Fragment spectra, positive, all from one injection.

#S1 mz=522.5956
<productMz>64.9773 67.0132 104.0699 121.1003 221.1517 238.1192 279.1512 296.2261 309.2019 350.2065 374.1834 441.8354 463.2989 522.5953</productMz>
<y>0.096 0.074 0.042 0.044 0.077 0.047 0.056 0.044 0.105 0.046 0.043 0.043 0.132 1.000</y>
Ion formula probably C36H76N+. Elutes at 21.7 min.

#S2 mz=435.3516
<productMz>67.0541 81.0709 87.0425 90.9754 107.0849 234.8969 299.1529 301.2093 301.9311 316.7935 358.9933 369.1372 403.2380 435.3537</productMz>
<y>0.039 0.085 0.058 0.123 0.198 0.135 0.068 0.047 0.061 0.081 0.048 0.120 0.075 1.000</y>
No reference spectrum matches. No confident formula. Elutes at 21.7 min.

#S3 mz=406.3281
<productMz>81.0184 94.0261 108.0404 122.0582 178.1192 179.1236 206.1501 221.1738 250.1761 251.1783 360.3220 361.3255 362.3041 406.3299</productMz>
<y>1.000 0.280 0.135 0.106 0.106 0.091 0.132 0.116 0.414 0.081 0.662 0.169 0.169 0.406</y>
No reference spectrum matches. Candidate ion formulas, none certain: C20H44N3O5+ 0.47. Precursor loses CH2O2 to 360.3220. Elutes at 21.7 min.

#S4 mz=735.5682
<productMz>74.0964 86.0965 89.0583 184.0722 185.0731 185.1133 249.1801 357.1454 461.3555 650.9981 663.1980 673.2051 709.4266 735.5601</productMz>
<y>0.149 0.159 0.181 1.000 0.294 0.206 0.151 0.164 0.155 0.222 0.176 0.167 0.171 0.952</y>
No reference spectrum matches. No confident formula. Elutes at 21.7 min.

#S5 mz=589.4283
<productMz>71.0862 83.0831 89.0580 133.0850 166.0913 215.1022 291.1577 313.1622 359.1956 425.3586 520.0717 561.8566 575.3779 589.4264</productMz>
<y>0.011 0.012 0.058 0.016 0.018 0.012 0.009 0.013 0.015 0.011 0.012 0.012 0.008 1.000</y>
Ion formula probably C30H62NaO9+. This ion alone may not settle the call. Elutes at 21.8 min.

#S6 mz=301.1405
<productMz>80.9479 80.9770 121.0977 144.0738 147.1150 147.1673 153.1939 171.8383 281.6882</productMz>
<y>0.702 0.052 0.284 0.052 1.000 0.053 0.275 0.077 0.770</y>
Ion formula probably C16H22NaO4+. Much of the strong signal is not assigned to this ion. Elutes at 21.8 min.

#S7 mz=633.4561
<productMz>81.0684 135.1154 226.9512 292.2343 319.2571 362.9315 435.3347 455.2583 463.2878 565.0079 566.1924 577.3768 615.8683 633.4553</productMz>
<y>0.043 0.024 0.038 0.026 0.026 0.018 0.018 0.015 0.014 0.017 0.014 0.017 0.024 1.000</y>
Ion formula probably C32H66NaO10+. This ion alone may not settle the call. Elutes at 21.8 min.

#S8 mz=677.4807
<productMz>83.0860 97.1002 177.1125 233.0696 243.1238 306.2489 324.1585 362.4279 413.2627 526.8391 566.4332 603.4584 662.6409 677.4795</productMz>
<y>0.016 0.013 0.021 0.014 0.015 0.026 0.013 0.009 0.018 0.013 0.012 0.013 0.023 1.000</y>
Ion formula probably C34H70NaO11+. This ion alone may not settle the call. Elutes at 21.8 min.

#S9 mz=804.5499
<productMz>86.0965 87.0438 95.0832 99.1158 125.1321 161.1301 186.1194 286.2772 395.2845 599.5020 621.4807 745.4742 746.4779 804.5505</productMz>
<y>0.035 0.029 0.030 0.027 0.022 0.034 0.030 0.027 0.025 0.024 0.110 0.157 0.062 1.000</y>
Likely formula C44H80NO8P ([M+Na]+, ion C44H80NNaO8P+). Elutes at 21.8 min.
Peak formulas, by exact mass: 804.5505: C44H80NNaO8P+ (precursor); 745.4742: C41H71NaO8P+ loss of C3H9N; 125.1321: C9H17+; 99.1158: C7H15+; 87.0438: C4H7O2+; 86.0965: C5H12N+

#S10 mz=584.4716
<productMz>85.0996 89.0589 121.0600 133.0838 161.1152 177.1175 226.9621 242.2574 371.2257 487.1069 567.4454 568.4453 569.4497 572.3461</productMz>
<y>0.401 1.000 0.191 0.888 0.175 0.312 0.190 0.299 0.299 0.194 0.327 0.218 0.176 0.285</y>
Tentatively CCCCCCCCCCCCCCOCCOCCOCCOCCOCCOCCOCCOCCO or a related isomer (C30H62O9, [M+NH4]+). Much of the strong signal is not assigned to this ion. Elutes at 21.8 min.

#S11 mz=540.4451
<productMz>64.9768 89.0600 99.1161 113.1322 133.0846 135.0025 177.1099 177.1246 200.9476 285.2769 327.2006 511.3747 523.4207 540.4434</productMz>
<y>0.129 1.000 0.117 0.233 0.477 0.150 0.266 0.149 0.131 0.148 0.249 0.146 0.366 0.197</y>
Ion formula probably C28H62NO8+. Elutes at 21.8 min.
Possible structures for C28H58O8 [M+NH4]+ (probability): CCCCCCCCCCCCCCOCCOCCOCCOCCOCCOCCOCCO 0.32; not listed 0.68
Peak formulas, by exact mass: 540.4434: C28H62NO8+ (precursor); 523.4207: C28H59O8+ loss of NH3; 327.2006: C14H31O8+; 285.2769: C18H37O2+; 113.1322: C8H17+; 99.1161: C7H15+

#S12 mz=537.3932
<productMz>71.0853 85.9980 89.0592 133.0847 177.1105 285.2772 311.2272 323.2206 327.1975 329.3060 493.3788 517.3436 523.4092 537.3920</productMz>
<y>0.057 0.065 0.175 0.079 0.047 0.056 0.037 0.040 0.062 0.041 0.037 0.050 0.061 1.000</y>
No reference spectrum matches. No confident formula. Elutes at 21.9 min.

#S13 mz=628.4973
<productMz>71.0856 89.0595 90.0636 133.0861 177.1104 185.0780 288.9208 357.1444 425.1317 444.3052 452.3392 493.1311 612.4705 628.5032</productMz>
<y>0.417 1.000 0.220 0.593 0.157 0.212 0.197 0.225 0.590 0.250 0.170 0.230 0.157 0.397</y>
Likely formula C32H66O10 ([M+NH4]+, ion C32H70NO10+). Elutes at 21.9 min.

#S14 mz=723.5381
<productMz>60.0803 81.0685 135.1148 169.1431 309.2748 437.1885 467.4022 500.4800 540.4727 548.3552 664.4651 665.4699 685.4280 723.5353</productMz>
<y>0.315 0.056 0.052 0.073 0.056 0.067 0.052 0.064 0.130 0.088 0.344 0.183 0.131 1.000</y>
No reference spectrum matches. No confident formula. Precursor loses C3H9N to 664.4651. Elutes at 21.9 min.

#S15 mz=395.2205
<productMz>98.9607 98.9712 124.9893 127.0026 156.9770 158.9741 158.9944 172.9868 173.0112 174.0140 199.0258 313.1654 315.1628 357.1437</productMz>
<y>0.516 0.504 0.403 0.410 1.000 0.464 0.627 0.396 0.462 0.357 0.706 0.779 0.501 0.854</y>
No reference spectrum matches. No confident formula. Elutes at 21.9 min.

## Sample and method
Species: Homo sapiens
MS platform: 6540 Q-TOF LC/MS
Study design: Human MAIT cells from healthy donors were stimulated for 16 h with cytokines (IL-12/IL-18), anti-CD3/CD28 antibodies or both, and compared with unstimulated cells. The study asks how TCR-dependent and TCR-independent stimulation change the intracellular metabolome.
Sample: material: MAIT cells (CD161+ TCR Va7.2+), intracellular extract; time: 16 h; treatment: IL-12/IL-18 plus anti-CD3/CD28
Project: Metabolomics Workbench ST001653 - GNPS Mucosal-Associated-Invariant-T (MAIT) cells stimulated with IL-12/IL-12, anti-CD3/CD28 or both for 16 hours
Keywords: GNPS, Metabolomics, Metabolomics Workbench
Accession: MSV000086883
